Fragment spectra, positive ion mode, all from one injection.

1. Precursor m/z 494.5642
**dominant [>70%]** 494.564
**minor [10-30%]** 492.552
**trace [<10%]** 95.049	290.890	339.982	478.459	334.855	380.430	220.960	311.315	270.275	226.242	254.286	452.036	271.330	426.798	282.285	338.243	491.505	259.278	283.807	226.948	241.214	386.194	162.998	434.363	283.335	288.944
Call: Tentative composition C34H72N+. Eluted at 11.6 min.

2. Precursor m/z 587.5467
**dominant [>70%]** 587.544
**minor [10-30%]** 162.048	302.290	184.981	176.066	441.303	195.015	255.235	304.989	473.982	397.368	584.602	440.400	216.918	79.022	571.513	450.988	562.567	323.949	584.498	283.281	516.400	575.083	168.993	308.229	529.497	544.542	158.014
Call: Tentative composition C36H72N2NaO2+. This ion alone may not settle the call. Eluted at 11.6 min.

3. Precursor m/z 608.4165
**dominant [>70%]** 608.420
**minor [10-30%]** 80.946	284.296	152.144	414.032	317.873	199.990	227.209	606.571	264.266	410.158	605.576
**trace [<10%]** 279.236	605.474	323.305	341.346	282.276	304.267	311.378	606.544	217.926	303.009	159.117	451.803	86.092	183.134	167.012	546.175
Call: Tentative composition C38H55N3NaO2+. This ion alone may not settle the call. Eluted at 11.8 min.

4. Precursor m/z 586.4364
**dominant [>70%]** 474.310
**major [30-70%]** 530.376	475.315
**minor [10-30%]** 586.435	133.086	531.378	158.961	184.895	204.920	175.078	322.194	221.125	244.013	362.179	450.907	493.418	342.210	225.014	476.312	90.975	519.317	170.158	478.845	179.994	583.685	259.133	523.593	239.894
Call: Tentative composition C38H56N3O2+. Some main peaks are unassigned, so the spectrum may be mixed. Eluted at 11.9 min.

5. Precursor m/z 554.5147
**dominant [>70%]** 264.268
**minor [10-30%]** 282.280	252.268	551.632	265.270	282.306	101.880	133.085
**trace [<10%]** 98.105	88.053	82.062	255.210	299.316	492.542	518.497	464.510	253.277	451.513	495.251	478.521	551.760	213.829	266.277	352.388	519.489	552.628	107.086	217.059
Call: Probably Cer 34:1;O3, C34H67NO4, as [M+H]+. Confidence 0.75. Eluted at 11.9 min.
Annotated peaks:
  107.086 C8H11+
  252.268 C17H34N+
  255.210 C19H27+
  264.268 C18H34N+
  282.280 C18H36NO+

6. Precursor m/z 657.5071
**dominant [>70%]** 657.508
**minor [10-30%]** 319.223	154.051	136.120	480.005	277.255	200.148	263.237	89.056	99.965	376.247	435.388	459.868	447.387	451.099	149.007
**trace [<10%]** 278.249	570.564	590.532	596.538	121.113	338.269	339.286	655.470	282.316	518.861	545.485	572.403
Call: Tentative composition C39H70NaO6+. This ion alone may not settle the call. Eluted at 11.9 min.

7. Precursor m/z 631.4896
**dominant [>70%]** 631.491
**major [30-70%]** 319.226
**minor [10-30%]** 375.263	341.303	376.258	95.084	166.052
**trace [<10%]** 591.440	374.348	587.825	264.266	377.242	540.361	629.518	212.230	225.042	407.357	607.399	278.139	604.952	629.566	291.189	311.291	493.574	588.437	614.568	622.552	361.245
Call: Tentative composition C37H68NaO6+. This ion alone may not settle the call. Eluted at 11.9 min.

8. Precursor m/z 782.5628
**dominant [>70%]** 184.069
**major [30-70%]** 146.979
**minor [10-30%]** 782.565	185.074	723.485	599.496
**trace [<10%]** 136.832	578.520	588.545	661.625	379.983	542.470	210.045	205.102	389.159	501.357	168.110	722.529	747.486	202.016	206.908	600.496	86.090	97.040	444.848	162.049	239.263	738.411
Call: Tentative composition C44H81NO8P+. Eluted at 12.1 min.

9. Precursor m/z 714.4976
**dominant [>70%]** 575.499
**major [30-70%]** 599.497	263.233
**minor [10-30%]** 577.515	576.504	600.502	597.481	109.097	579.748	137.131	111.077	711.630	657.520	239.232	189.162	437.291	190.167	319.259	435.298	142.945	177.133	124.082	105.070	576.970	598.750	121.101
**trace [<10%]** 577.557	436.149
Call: Small ions: 121.101 C9H13+, 105.070 C8H9+. Candidate ion formulas, none certain: C37H74NNaO8P+, score 0.16. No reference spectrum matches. Eluted at 12.1 min.

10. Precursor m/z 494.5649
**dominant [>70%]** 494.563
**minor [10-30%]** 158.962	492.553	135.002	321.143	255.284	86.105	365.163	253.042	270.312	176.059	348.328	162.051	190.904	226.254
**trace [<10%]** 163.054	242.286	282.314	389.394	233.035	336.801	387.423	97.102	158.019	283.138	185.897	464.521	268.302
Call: Tentative composition C34H72N+. Some main peaks are unassigned, so the spectrum may be mixed. Eluted at 12.2 min.

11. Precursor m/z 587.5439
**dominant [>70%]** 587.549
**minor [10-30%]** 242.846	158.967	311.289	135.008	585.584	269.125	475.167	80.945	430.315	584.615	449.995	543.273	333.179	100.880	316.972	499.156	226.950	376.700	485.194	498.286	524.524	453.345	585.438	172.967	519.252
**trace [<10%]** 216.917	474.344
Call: Tentative composition C36H72N2NaO2+. This ion alone may not settle the call. Some main peaks are unassigned, so the spectrum may be mixed. Eluted at 12.2 min.

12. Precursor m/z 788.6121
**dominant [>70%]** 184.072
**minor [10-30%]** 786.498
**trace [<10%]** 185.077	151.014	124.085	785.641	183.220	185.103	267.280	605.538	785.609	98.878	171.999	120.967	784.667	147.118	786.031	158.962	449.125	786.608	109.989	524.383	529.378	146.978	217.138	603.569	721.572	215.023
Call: Probably PC 36:1, C44H86NO8P, as [M+H]+. Confidence 0.75. Eluted at 12.5 min.
Annotated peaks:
  151.014 C4H8O4P+
  171.999 C2H7NO6P+
  603.569 C40H75O3+
  721.572 C40H82O8P+ loss of C4H5N

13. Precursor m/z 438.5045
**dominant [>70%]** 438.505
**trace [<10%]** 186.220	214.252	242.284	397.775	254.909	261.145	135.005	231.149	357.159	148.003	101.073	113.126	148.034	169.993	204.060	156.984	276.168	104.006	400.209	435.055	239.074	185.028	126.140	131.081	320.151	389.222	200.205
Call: Tentative composition C30H64N+. This scan alone may not settle the call. Eluted at 12.5 min.

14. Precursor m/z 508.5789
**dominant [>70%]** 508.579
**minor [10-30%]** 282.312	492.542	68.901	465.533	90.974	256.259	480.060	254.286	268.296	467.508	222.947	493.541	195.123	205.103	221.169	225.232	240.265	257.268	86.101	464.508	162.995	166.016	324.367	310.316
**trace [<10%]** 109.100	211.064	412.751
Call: Tentative composition C35H74N+. This scan alone may not settle the call. Some main peaks are unassigned, so the spectrum may be mixed. Eluted at 12.6 min.

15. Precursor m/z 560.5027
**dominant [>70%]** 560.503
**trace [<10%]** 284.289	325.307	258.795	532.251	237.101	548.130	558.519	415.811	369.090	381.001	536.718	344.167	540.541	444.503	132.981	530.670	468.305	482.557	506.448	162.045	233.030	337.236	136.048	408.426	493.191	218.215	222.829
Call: Ion formula C34H67NNaO3+; adduct and structure open. This ion alone may not settle the call. Eluted at 12.6 min.

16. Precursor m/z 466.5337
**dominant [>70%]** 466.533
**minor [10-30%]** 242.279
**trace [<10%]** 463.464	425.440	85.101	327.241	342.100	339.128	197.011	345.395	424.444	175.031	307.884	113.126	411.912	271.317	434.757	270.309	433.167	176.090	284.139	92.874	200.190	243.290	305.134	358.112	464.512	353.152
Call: Tentative composition C32H68N+. This scan alone may not settle the call. Eluted at 12.7 min.

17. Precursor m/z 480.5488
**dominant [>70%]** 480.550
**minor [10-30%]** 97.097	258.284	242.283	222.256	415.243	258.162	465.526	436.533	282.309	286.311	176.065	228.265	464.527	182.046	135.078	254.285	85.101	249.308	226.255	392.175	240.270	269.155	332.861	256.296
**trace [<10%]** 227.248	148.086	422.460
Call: Tentative composition C33H70N+. This scan alone may not settle the call. Some main peaks are unassigned, so the spectrum may be mixed. Eluted at 12.7 min.

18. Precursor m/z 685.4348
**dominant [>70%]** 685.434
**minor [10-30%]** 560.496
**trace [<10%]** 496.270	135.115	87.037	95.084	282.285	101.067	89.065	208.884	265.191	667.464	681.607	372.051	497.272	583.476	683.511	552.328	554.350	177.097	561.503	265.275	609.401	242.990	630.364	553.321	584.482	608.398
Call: Ion formula C42H63NaO4P+; adduct and structure open. This ion alone may not settle the call. Eluted at 12.9 min.

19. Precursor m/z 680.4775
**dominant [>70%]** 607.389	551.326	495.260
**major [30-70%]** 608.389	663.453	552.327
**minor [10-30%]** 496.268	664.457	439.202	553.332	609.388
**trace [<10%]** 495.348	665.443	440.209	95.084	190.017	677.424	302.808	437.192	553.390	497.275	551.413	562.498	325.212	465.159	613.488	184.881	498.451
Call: Tentative composition C42H67NO4P+. Class: Organic phosphoric acids and derivatives. Confidence 0.86. Eluted at 12.9 min.
Annotated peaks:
  95.084 C7H11+
  439.202 C26H32O4P+
  495.260 C30H40O4P+
  551.326 C34H48O4P+
  562.498 C39H64NO+
  607.389 C38H56O4P+ loss of C4H11N
  608.389 C37H55NO4P+ loss of C5H12
  663.453 C42H64O4P+ loss of NH3

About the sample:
Organism listed for the study: Homo sapiens
Acquired on: maXis
Preparation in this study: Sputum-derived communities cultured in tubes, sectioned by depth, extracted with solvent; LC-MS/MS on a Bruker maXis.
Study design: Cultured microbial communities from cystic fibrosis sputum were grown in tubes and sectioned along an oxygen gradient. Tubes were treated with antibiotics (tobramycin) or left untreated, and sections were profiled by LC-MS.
Material: sputum culture section
Treatment: tobramycin
Data set: 3D WinCF Tubes
